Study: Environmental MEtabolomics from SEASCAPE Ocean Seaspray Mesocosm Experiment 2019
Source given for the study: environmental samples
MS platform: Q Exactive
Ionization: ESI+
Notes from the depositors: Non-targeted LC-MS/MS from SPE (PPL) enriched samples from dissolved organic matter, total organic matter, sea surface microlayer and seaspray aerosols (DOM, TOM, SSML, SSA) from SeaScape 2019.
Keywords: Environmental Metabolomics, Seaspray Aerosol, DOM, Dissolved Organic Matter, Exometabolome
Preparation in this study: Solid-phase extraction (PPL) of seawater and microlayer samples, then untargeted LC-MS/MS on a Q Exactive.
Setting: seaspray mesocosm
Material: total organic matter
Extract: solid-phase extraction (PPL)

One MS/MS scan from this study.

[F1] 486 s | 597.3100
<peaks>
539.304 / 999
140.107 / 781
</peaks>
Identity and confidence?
[M+Na]+ of C25H50O14; best candidate, uncertain: COC(=O)COCCOCCOCCOCCOCCOCCOCCOCCOCCOCCOCCO. Likely class: Carboxylic acids and derivatives. Another ion of the same compound would help confirm this.
Peak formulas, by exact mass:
  539.304: C23H48NaO12+
